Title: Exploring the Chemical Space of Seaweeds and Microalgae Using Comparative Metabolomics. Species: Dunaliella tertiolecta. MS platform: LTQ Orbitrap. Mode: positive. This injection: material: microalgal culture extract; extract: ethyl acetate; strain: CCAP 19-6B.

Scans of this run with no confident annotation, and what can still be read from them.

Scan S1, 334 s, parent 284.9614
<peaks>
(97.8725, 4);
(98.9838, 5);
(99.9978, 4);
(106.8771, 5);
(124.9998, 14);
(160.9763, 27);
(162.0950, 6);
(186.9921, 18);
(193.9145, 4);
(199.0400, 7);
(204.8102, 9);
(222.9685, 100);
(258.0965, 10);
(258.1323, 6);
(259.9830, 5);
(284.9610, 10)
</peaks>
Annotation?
[M+H]+ of C6H12Cl3O4P, probably Tris(2-chloroethyl) phosphate, O=P(OCCCl)(OCCCl)OCCCl. Confidence 0.83.
Candidates for C6H12Cl3O4P [M+H]+, with the chance of each: Tris(2-chloroethyl) phosphate, O=P(OCCCl)(OCCCl)OCCCl 83%; something else 17%

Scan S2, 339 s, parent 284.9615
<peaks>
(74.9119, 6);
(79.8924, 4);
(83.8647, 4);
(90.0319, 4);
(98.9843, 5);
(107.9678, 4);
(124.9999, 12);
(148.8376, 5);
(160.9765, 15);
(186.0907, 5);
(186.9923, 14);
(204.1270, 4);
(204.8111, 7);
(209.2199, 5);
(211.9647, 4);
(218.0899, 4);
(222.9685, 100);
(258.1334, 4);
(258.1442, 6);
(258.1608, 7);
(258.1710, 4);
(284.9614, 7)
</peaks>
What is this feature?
[M+H]+ of C6H12Cl3O4P, probably Tris(2-chloroethyl) phosphate, O=P(OCCCl)(OCCCl)OCCCl. A better scan would help confirm this. Confidence 0.84.
Candidates for C6H12Cl3O4P [M+H]+, with the chance of each: Tris(2-chloroethyl) phosphate, O=P(OCCCl)(OCCCl)OCCCl 84%; something else 16%

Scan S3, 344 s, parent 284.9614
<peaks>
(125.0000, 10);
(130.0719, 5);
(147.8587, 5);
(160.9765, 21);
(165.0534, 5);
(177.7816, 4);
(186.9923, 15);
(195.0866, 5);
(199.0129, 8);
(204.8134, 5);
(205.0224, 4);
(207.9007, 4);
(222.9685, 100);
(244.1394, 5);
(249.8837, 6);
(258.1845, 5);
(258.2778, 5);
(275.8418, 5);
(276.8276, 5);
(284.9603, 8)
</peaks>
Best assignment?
[M+H]+ of C6H12Cl3O4P, probably Tris(2-chloroethyl) phosphate, O=P(OCCCl)(OCCCl)OCCCl. Class: Organic phosphoric acids and derivatives. A better scan would help confirm this. Confidence 0.89.
Candidates for C6H12Cl3O4P [M+H]+, with the chance of each: Tris(2-chloroethyl) phosphate, O=P(OCCCl)(OCCCl)OCCCl 89%; something else 11%

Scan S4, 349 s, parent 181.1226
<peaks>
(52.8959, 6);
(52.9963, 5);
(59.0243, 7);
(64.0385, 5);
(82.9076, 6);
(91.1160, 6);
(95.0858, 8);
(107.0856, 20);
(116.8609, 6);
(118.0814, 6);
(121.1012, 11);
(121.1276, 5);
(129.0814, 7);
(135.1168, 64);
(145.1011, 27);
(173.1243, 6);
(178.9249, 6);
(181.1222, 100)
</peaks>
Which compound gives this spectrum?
[M+H]+ of C11H16O2, probably Dihydroactinidiolide, CC1(C)CCCC2(C)OC(=O)C=C12. Class: Benzofurans. A better scan would help confirm this. Confidence 0.77.
Candidates for C11H16O2 [M+H]+, with the chance of each: Dihydroactinidiolide, CC1(C)CCCC2(C)OC(=O)C=C12 77%; something else 23%
Peak assignments: 95.0858 C7H11+ loss of C4H6O2; 107.0856 C8H11+ loss of C3H6O2; 121.1012 C9H13+ loss of C2H4O2; 135.1168 C10H15+ loss of CH2O2; 145.1011 C11H13+ loss of 2 H2O; 181.1222 precursor

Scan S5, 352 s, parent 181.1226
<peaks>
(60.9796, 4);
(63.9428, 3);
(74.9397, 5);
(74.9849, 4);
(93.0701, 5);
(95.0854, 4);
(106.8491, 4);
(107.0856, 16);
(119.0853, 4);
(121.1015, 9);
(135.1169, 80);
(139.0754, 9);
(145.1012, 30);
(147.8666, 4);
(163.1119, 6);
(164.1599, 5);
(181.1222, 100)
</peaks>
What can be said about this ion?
[M+H]+ of C11H16O2; best candidate, uncertain: Dihydroactinidiolide, CC1(C)CCCC2(C)OC(=O)C=C12. Confidence 0.51.
Candidates for C11H16O2 [M+H]+, with the chance of each: Dihydroactinidiolide, CC1(C)CCCC2(C)OC(=O)C=C12 51%; 3,4-dimethyl-1-oxaspiro[4.5]dec-3-en-2-one, CC1=C(C)C2(CCCCC2)OC1=O 12%; 3,6,6-trimethyl-4,5,7,7a-tetrahydro-1-benzofuran-2-one, CC1=C2CCC(C)(C)CC2OC1=O 9%; something else 28%
Peak assignments: 93.0701 C7H9+ loss of C4H8O2; 95.0854 C7H11+ loss of C4H6O2; 107.0856 C8H11+ loss of C3H6O2; 119.0853 C9H11+ loss of C2H6O2; 121.1015 C9H13+ loss of C2H4O2; 135.1169 C10H15+ loss of CH2O2; 139.0754 C8H11O2+ loss of C3H6; 145.1012 C11H13+ loss of 2 H2O; 163.1119 C11H15O+ loss of H2O; 181.1222 precursor

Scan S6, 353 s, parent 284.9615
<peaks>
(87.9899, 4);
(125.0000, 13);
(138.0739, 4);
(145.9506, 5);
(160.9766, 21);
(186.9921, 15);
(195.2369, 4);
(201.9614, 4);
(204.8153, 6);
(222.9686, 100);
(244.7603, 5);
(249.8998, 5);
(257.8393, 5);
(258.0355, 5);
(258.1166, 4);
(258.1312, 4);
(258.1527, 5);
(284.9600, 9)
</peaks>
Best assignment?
[M+H]+ of C6H12Cl3O4P, probably Tris(2-chloroethyl) phosphate, O=P(OCCCl)(OCCCl)OCCCl. A better scan would help confirm this. Confidence 0.89.
Candidates for C6H12Cl3O4P [M+H]+, with the chance of each: Tris(2-chloroethyl) phosphate, O=P(OCCCl)(OCCCl)OCCCl 89%; something else 11%

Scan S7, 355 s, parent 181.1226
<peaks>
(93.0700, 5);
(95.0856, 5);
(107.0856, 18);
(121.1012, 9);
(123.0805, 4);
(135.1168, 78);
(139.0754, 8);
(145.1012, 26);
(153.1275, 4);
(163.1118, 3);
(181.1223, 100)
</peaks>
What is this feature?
[M+H]+ of C11H16O2, probably Dihydroactinidiolide, CC1(C)CCCC2(C)OC(=O)C=C12. Class: Benzofurans. Confidence 0.81.
Candidates for C11H16O2 [M+H]+, with the chance of each: Dihydroactinidiolide, CC1(C)CCCC2(C)OC(=O)C=C12 81%; something else 19%
Peak assignments: 93.0700 C7H9+ loss of C4H8O2; 95.0856 C7H11+ loss of C4H6O2; 107.0856 C8H11+ loss of C3H6O2; 121.1012 C9H13+ loss of C2H4O2; 123.0805 C8H11O+ loss of C3H6O; 135.1168 C10H15+ loss of CH2O2; 139.0754 C8H11O2+ loss of C3H6; 145.1012 C11H13+ loss of 2 H2O; 153.1275 C10H17O+ loss of CO; 163.1118 C11H15O+ loss of H2O; 181.1223 precursor

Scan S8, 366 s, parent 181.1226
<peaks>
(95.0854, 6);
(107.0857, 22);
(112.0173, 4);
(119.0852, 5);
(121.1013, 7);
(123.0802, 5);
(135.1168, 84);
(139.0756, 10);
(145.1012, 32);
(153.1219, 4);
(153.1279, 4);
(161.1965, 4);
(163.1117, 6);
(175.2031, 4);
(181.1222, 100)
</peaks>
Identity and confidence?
[M+H]+ of C11H16O2, probably Dihydroactinidiolide, CC1(C)CCCC2(C)OC(=O)C=C12. Class: Benzofurans. Confidence 0.80.
Candidates for C11H16O2 [M+H]+, with the chance of each: Dihydroactinidiolide, CC1(C)CCCC2(C)OC(=O)C=C12 80%; something else 20%
Peak assignments: 95.0854 C7H11+ loss of C4H6O2; 107.0857 C8H11+ loss of C3H6O2; 119.0852 C9H11+ loss of C2H6O2; 121.1013 C9H13+ loss of C2H4O2; 123.0802 C8H11O+ loss of C3H6O; 135.1168 C10H15+ loss of CH2O2; 139.0756 C8H11O2+ loss of C3H6; 145.1012 C11H13+ loss of 2 H2O; 153.1279 C10H17O+ loss of CO; 163.1117 C11H15O+ loss of H2O; 181.1222 precursor

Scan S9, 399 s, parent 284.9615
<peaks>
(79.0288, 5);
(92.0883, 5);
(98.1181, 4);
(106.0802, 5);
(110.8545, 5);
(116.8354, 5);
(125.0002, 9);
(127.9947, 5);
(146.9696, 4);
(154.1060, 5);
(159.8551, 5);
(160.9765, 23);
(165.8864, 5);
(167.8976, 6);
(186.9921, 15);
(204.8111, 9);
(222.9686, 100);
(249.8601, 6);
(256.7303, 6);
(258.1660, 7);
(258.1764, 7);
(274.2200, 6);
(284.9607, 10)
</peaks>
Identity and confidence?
[M+H]+ of C6H12Cl3O4P; best candidate, uncertain: Tris(2-chloroethyl) phosphate, O=P(OCCCl)(OCCCl)OCCCl. A better scan would help confirm this. Confidence 0.57.
Candidates for C6H12Cl3O4P [M+H]+, with the chance of each: Tris(2-chloroethyl) phosphate, O=P(OCCCl)(OCCCl)OCCCl 57%; something else 43%

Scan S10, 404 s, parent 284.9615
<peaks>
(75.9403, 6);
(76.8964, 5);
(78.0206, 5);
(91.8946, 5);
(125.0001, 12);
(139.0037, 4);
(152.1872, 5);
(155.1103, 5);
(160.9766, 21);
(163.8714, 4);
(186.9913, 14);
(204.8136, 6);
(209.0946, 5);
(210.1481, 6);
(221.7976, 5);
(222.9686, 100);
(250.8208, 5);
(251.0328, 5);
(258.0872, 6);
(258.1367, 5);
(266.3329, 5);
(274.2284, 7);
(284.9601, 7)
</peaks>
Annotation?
[M+H]+ of C6H12Cl3O4P, probably Tris(2-chloroethyl) phosphate, O=P(OCCCl)(OCCCl)OCCCl. Class: Organic phosphoric acids and derivatives. A better scan would help confirm this. Confidence 0.89.
Candidates for C6H12Cl3O4P [M+H]+, with the chance of each: Tris(2-chloroethyl) phosphate, O=P(OCCCl)(OCCCl)OCCCl 89%; something else 11%
Peak assignments: 186.9913 C4H9ClO4P+ loss of C2H4Cl2; 284.9601 precursor

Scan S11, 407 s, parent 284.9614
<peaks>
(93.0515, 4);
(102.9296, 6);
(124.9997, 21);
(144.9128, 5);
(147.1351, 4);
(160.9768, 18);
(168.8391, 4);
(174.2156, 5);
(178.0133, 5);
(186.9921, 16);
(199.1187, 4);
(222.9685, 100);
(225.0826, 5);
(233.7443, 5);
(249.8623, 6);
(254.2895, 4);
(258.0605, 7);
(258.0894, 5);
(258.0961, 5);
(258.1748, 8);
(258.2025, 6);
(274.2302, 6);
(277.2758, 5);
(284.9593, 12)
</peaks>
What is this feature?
[M+H]+ of C6H12Cl3O4P, probably Tris(2-chloroethyl) phosphate, O=P(OCCCl)(OCCCl)OCCCl. A better scan would help confirm this. Confidence 0.84.
Candidates for C6H12Cl3O4P [M+H]+, with the chance of each: Tris(2-chloroethyl) phosphate, O=P(OCCCl)(OCCCl)OCCCl 84%; something else 16%

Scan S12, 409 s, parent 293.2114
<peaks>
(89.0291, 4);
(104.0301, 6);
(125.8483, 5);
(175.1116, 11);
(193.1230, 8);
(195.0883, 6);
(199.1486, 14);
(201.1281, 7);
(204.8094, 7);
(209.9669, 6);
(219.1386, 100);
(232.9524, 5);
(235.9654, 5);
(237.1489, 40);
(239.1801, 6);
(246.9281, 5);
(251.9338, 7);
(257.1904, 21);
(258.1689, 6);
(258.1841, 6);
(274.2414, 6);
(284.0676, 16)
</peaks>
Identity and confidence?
C18H29O3+; most likely C18H28O3 as [M+H]+. No structure assigned. Confidence 0.80.
Candidates for C18H28O3 [M+H]+, with the chance of each: CC(=O)CCC1C(C)=CC(=O)C2C(C)(C)CC(O)CC12C 31%; CC1(C)CC(=O)C2=C(C1)OC1(C)CCC(C(C)(C)O)CC21 7%; something else 62%
Peak assignments: 175.1116 C12H15O+ loss of C6H14O2; 193.1230 C12H17O2+ loss of C6H12O; 199.1486 C15H19+ loss of C3H10O3; 219.1386 C14H19O2+ loss of C4H10O; 237.1489 C14H21O3+ loss of C4H8; 239.1801 C18H23+ loss of 3 H2O; 257.1904 C18H25O+ loss of 2 H2O

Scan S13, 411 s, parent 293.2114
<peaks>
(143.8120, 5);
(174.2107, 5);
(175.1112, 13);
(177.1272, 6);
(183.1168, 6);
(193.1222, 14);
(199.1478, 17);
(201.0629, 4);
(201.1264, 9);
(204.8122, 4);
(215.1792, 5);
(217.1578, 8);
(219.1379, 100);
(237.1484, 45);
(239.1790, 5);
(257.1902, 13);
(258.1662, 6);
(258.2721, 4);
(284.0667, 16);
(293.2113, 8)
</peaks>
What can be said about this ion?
C18H29O3+; most likely C18H28O3 as [M+H]+. No structure assigned. Confidence 0.80.
Candidates for C18H28O3 [M+H]+, with the chance of each: CC(=O)CCC1C(C)=CC(=O)C2C(C)(C)CC(O)CC12C 31%; CC1(C)CC(=O)C2=C(C1)OC1(C)CCC(C(C)(C)O)CC21 7%; something else 62%
Peak assignments: 175.1112 C12H15O+ loss of C6H14O2; 177.1272 C12H17O+ loss of C6H12O2; 193.1222 C12H17O2+ loss of C6H12O; 199.1478 C15H19+ loss of C3H10O3; 215.1792 C16H23+ loss of C2H6O3; 217.1578 C15H21O+ loss of C3H8O2; 219.1379 C14H19O2+ loss of C4H10O; 237.1484 C14H21O3+ loss of C4H8; 239.1790 C18H23+ loss of 3 H2O; 257.1902 C18H25O+ loss of 2 H2O; 293.2113 precursor

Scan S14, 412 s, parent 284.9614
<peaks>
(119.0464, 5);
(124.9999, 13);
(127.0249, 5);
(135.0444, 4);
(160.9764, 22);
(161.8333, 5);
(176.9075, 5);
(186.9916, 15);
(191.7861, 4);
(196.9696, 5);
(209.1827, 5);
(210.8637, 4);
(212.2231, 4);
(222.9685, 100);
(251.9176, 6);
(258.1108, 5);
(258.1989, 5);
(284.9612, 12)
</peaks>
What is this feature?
[M+H]+ of C6H12Cl3O4P, probably Tris(2-chloroethyl) phosphate, O=P(OCCCl)(OCCCl)OCCCl. A better scan would help confirm this. Confidence 0.84.
Candidates for C6H12Cl3O4P [M+H]+, with the chance of each: Tris(2-chloroethyl) phosphate, O=P(OCCCl)(OCCCl)OCCCl 84%; something else 16%

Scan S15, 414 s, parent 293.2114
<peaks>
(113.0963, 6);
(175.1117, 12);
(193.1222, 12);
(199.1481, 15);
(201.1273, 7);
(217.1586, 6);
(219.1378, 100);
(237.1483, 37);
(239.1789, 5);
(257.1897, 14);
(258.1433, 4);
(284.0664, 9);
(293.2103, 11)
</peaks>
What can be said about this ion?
C18H29O3+; most likely C18H28O3 as [M+H]+. No structure assigned. Confidence 0.81.
Candidates for C18H28O3 [M+H]+, with the chance of each: CC(=O)CCC1C(C)=CC(=O)C2C(C)(C)CC(O)CC12C 31%; CC1(C)CC(=O)C2=C(C1)OC1(C)CCC(C(C)(C)O)CC21 7%; something else 62%
Peak assignments: 113.0963 C7H13O+ loss of C11H16O2; 175.1117 C12H15O+ loss of C6H14O2; 193.1222 C12H17O2+ loss of C6H12O; 199.1481 C15H19+ loss of C3H10O3; 217.1586 C15H21O+ loss of C3H8O2; 219.1378 C14H19O2+ loss of C4H10O; 237.1483 C14H21O3+ loss of C4H8; 239.1789 C18H23+ loss of 3 H2O; 257.1897 C18H25O+ loss of 2 H2O; 293.2103 precursor

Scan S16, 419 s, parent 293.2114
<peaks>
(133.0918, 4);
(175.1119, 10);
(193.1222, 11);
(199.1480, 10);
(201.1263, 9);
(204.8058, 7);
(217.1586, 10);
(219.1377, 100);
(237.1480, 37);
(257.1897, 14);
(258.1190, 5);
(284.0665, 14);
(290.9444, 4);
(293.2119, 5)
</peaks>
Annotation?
C18H29O3+; most likely C18H28O3 as [M+H]+. No structure assigned. Confidence 0.81.
Candidates for C18H28O3 [M+H]+, with the chance of each: CC(=O)CCC1C(C)=CC(=O)C2C(C)(C)CC(O)CC12C 31%; CC1(C)CC(=O)C2=C(C1)OC1(C)CCC(C(C)(C)O)CC21 7%; something else 62%
Peak assignments: 175.1119 C12H15O+ loss of C6H14O2; 193.1222 C12H17O2+ loss of C6H12O; 199.1480 C15H19+ loss of C3H10O3; 217.1586 C15H21O+ loss of C3H8O2; 219.1377 C14H19O2+ loss of C4H10O; 237.1480 C14H21O3+ loss of C4H8; 257.1897 C18H25O+ loss of 2 H2O; 293.2119 precursor

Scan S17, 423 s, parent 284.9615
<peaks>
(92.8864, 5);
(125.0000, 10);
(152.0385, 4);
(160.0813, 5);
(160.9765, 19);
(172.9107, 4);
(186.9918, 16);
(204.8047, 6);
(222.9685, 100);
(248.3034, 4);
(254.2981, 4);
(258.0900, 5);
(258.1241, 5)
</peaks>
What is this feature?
[M+H]+ of C6H12Cl3O4P, probably Tris(2-chloroethyl) phosphate, O=P(OCCCl)(OCCCl)OCCCl. Class: Organic phosphoric acids and derivatives. A better scan would help confirm this. Confidence 0.87.
Candidates for C6H12Cl3O4P [M+H]+, with the chance of each: Tris(2-chloroethyl) phosphate, O=P(OCCCl)(OCCCl)OCCCl 87%; something else 13%

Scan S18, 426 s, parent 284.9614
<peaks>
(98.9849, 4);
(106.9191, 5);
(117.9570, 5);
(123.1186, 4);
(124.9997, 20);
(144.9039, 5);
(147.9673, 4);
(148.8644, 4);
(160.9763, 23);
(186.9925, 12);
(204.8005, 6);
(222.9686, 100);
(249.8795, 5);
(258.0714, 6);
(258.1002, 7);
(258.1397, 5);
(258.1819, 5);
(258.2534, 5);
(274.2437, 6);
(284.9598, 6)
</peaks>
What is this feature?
[M+H]+ of C6H12Cl3O4P, probably Tris(2-chloroethyl) phosphate, O=P(OCCCl)(OCCCl)OCCCl. Class: Organic phosphoric acids and derivatives. A better scan would help confirm this. Confidence 0.87.
Candidates for C6H12Cl3O4P [M+H]+, with the chance of each: Tris(2-chloroethyl) phosphate, O=P(OCCCl)(OCCCl)OCCCl 87%; something else 13%

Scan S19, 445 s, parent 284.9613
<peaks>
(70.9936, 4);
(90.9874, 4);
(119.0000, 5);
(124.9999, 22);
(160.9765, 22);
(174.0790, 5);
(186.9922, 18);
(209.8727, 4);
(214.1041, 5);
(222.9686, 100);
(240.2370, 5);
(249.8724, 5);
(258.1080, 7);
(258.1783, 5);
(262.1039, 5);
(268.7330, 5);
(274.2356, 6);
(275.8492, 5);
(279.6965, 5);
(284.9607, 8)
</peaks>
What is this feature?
[M+H]+ of C6H12Cl3O4P, probably Tris(2-chloroethyl) phosphate, O=P(OCCCl)(OCCCl)OCCCl. A better scan would help confirm this. Confidence 0.84.
Candidates for C6H12Cl3O4P [M+H]+, with the chance of each: Tris(2-chloroethyl) phosphate, O=P(OCCCl)(OCCCl)OCCCl 84%; something else 16%
